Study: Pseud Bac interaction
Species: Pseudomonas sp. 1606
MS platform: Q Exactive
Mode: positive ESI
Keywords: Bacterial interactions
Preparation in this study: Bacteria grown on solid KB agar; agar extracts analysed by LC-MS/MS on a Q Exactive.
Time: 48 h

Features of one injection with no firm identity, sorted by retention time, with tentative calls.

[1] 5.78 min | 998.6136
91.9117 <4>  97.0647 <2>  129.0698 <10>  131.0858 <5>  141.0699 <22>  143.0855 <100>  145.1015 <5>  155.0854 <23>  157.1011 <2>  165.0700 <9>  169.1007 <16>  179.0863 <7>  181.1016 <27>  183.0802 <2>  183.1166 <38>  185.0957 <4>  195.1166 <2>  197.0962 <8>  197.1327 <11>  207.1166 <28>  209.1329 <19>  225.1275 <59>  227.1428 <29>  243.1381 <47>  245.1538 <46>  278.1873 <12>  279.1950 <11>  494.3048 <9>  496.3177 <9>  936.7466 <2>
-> Low-mass fragments fit 169.1007 C13H13+, 155.0854 C12H11+, 143.0855 C11H11+, 141.0699 C11H9+, 129.0698 C10H9+.

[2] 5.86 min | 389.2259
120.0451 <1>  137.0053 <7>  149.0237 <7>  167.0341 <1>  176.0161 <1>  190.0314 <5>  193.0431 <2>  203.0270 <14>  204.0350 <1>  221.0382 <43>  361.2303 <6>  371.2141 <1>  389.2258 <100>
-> Tentative composition C22H33N2O2S+. (p = 0.53).
Fragment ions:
137.0053 = C7H5OS+
190.0314 = C10H8NOS+
203.0270 = C10H7N2OS+
221.0382 = C10H9N2O2S+
361.2303 = C21H33N2OS+ (loss of CO)
389.2258 = precursor

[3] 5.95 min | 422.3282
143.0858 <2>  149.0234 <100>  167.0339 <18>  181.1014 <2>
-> Tentative composition C25H44NO4+. (p = 0.87).
Fragment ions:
149.0234 = C8H5O3+
167.0339 = C8H7O4+
